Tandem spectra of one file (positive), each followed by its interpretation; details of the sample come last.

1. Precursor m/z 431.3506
strong (>30%): 151.076 [C9H11O2+] 105.070 [C8H9+]
medium (5-30%): 119.086 [C9H11+] 152.079 122.097 135.081 [C9H11O+] 106.073 81.070 [C6H9+]
weak (<5%): 95.086 [C7H11+] 191.107 [C12H15O2+] 398.304 69.070 123.044 208.097 109.102 368.316 145.134 166.054 123.117 121.101 415.323 107.085
ID: Ion formula C28H47O3+; adduct and structure open. This scan alone may not settle the call. Confidence 0.91. Retention time: 340 s.

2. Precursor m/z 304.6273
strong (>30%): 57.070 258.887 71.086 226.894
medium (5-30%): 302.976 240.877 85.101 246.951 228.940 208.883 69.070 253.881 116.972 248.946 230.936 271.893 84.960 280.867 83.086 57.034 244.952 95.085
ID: Small ions: 95.085 C7H11+, 85.101 C6H13+, 83.086 C6H11+, 71.086 C5H11+, 69.070 C5H9+, 57.070 C4H9+, 57.034 C3H5O+. Retention time: 467 s.

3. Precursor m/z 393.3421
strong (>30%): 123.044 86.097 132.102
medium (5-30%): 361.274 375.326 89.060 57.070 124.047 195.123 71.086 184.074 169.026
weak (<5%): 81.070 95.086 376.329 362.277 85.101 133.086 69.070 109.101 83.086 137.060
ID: Small ions: 89.060 C4H9O2+, 86.097 C5H12N+, 71.086 C5H11+, 57.070 C4H9+. Retention time: 341 s.

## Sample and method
Organism: Mus musculus
MS platform: Q-Exactive
Preparation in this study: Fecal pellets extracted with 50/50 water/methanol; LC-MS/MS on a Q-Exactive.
This injection: material: feces; cage: 2; latitude and longitude as deposited: 32.84 N, 117.26 W; medium: high-fat diet; time: collection 1; dose: 8 weeks; genotype: LDLR knockout; extract: 50/50 water/methanol; setting: In chamber; treatment: intermittent hypoxia (IHH)
Project: Mouse Fecal Metabolites
Tags: Mouse, Fecal, Feces
